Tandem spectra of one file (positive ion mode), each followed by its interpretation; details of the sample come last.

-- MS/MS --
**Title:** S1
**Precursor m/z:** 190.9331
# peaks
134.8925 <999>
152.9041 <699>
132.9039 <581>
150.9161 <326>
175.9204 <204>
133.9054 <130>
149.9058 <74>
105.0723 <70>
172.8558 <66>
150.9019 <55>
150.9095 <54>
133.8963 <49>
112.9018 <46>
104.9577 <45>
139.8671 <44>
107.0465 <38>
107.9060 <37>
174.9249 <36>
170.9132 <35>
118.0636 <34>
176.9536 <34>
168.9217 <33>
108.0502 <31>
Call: Likely inorganic or metal-containing ion. (p = 0.80). Observed at 24 s. CE 15.

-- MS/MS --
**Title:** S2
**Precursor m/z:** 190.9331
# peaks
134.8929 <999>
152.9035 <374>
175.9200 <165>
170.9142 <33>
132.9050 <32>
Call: Likely inorganic or metal-containing ion. (p = 0.80). Observed at 119 s. CE 15.

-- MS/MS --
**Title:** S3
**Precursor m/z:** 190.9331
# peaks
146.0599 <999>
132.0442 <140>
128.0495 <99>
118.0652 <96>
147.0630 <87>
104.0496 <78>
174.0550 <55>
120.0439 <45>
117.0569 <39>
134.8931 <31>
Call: Likely inorganic or metal-containing ion. This scan alone may not settle the call. (p = 0.64). Observed at 220 s. CE 15.

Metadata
Mass spectrometer: Waters SYNAPT G2-S
